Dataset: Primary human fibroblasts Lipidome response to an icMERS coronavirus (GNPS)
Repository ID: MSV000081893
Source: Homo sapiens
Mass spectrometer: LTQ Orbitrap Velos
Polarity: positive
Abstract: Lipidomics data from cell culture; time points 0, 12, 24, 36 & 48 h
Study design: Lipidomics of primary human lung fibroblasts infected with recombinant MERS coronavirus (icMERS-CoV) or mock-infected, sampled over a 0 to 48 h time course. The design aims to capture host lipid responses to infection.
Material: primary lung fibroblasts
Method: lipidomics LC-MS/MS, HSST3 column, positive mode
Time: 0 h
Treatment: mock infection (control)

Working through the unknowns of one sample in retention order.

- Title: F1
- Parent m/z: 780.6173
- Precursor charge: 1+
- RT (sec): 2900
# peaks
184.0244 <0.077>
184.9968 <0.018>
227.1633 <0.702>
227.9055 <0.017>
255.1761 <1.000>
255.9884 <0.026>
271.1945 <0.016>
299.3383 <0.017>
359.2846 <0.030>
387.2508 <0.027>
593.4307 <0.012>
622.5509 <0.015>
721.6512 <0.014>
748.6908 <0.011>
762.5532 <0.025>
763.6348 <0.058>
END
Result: Composition C42H86NO11+; not identified further. A better scan would help confirm this.

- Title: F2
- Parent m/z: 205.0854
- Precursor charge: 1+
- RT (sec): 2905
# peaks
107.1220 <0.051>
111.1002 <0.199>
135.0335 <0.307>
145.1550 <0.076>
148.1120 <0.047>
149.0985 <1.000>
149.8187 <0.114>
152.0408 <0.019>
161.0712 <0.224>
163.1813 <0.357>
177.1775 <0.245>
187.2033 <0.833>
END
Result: Composition C12H13O3+; not identified further. A better scan would help confirm this. Much of the strong signal is not assigned to this ion.

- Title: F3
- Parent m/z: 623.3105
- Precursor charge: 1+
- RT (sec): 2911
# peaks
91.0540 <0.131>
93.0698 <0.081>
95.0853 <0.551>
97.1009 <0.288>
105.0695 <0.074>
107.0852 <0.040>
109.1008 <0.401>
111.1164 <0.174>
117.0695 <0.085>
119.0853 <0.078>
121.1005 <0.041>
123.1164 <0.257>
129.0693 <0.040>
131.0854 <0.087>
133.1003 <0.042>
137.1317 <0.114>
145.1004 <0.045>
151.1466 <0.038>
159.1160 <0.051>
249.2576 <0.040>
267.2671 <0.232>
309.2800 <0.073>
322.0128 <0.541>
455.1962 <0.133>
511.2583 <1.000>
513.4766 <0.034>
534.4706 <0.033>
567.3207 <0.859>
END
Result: By mass alone: 159.1160 C12H15+, 137.1317 C10H17+, 131.0854 C10H11+, 123.1164 C9H15+, 119.0853 C9H11+, 117.0695 C9H9+, 111.1164 C8H15+, 109.1008 C8H13+, 105.0695 C8H9+, 97.1009 C7H13+, 95.0853 C7H11+, 93.0698 C7H9+, 91.0540 C7H7+. No formula scored well. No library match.
